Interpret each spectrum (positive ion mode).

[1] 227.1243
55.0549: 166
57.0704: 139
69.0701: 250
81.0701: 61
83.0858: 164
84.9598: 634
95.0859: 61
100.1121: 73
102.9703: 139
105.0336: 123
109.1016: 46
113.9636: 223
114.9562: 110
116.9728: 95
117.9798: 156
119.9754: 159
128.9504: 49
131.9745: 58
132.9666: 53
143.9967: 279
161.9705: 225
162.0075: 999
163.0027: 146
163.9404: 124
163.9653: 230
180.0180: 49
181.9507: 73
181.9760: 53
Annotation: Small ions: 83.0858 C6H11+, 69.0701 C5H9+, 57.0704 C4H9+. RT 5.9 min.

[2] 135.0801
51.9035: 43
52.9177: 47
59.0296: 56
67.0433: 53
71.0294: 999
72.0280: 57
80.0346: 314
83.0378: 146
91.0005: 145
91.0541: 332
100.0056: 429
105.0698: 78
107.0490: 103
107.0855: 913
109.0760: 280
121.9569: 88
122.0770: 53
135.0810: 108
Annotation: Ion formula C9H11O+; adduct and structure open. Possibly formed in the source. Much of the strong signal is not assigned to this ion. RT 5.5 min.

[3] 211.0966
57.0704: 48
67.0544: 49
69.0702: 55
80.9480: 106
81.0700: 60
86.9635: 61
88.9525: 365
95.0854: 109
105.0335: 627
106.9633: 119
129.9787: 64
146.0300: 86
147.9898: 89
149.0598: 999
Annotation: Likely 2-(2-Hydroxyethoxy)ethyl benzoate, O=C(OCCOCCO)c1ccccc1 (C11H14O4, [M+H]+). Likely class: Benzene and substituted derivatives. RT 5.6 min.
Annotated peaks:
m/z 149.0598 C9H9O2+ loss of C2H6O2
m/z 105.0335 C7H5O+ benzoyl
m/z 95.0854 C7H11+
m/z 81.0700 C6H9+
m/z 69.0702 C5H9+
m/z 67.0544 C5H7+
m/z 57.0704 C4H9+
Candidates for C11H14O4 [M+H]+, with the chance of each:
2-(2-Hydroxyethoxy)ethyl benzoate, O=C(OCCOCCO)c1ccccc1 0.70
none of these 0.30

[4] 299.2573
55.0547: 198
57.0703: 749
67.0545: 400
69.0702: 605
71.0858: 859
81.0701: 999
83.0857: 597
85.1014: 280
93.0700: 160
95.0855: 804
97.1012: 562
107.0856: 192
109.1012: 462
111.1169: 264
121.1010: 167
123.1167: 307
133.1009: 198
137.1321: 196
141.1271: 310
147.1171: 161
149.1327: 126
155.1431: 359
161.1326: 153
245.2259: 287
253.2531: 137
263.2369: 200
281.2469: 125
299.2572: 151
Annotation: Likely formula C18H34O3 ([M+H]+, ion C18H35O3+). Likely class: Fatty Acyls. RT 5.9 min.
Annotated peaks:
m/z 299.2572 precursor
m/z 281.2469 C18H33O2+ loss of H2O
m/z 263.2369 C18H31O+ loss of 2 H2O
m/z 253.2531 C17H33O+ loss of CH2O2
m/z 245.2259 C18H29+ loss of 3 H2O
m/z 161.1326 C12H17+
m/z 155.1431 C10H19O+
m/z 149.1327 C11H17+
m/z 147.1171 C11H15+
m/z 141.1271 C9H17O+
m/z 137.1321 C10H17+
m/z 133.1009 C10H13+
m/z 123.1167 C9H15+
m/z 121.1010 C9H13+
m/z 111.1169 C8H15+
m/z 109.1012 C8H13+
m/z 107.0856 C8H11+
m/z 97.1012 C7H13+
m/z 95.0855 C7H11+
m/z 93.0700 C7H9+
m/z 85.1014 C6H13+
m/z 83.0857 C6H11+
m/z 81.0701 C6H9+
m/z 71.0858 C5H11+
m/z 69.0702 C5H9+
m/z 67.0545 C5H7+
m/z 57.0703 C4H9+
m/z 55.0547 C4H7+
Candidates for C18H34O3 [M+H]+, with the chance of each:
9-Oxooctadecanoic acid, CCCCCCCCCC(=O)CCCCCCCC(=O)O 0.30
10-Oxooctadecanoic acid, CCCCCCCCC(=O)CCCCCCCCC(=O)O 0.05
FA 18:1+1O, CCCCCCCCC1OC1CCCCCCCC(=O)O 0.04
none of these 0.61

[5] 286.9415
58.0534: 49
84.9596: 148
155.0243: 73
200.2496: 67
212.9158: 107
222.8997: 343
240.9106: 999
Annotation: Reads as inorganic or metal-containing ion. RT 6.2 min.

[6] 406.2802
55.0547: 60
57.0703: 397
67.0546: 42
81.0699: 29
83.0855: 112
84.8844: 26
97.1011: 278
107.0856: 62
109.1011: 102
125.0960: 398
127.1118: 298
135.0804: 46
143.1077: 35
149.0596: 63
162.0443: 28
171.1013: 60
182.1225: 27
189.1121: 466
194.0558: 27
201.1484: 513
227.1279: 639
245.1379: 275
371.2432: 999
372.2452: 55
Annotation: Ion formula probably C20H40NO7+. RT 5.9 min.
Annotated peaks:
m/z 371.2432 C20H35O6+ loss of H2O + NH3
m/z 245.1379 C12H21O5+
m/z 201.1484 C11H21O3+
m/z 189.1121 C9H17O4+
m/z 171.1013 C9H15O3+
m/z 149.0596 C9H9O2+
m/z 135.0804 C9H11O+
m/z 127.1118 C8H15O+
m/z 125.0960 C8H13O+
m/z 109.1011 C8H13+
m/z 107.0856 C8H11+
m/z 97.1011 C7H13+
m/z 83.0855 C6H11+
m/z 67.0546 C5H7+
m/z 57.0703 C4H9+
m/z 55.0547 C4H7+

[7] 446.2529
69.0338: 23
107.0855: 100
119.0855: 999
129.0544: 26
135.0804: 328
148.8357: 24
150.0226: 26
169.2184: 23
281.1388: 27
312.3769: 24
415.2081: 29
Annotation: Likely formula C25H32O6 ([M+NH4]+, ion C25H36NO6+). RT 5.5 min.
Annotated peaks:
m/z 135.0804 C9H11O+
m/z 119.0855 C9H11+
m/z 107.0855 C8H11+
Candidates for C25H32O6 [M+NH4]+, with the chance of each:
Cc1ccc(C2OC(C(O)CO)C3OC(c4ccc(C)c(C)c4)OC(C)C3O2)cc1C 0.13
Cc1ccc(C2OC3COC(c4ccc(C(C)C)cc4)OC3C(C(O)CO)O2)cc1C 0.09
Cc1ccc(C2OCC3OC(c4ccc(C(C)C)cc4)OC(C(O)CO)C3O2)cc1C 0.05
none of these 0.73

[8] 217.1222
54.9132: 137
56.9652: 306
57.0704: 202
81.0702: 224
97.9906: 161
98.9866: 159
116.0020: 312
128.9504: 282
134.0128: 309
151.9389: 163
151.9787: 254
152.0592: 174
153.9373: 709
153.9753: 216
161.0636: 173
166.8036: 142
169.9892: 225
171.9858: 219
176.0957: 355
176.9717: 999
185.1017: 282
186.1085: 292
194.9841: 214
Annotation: Ion formula probably C14H17O2+. The call may need more than this one scan. RT 5.6 min.

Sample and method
Acquired on: Q Exactive
Run type: blank
Method: C18 RP-UHPLC Q Exactive positive
Data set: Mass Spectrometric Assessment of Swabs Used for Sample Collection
Keywords: Swab, metabolomics, GNPS, feces
Accession: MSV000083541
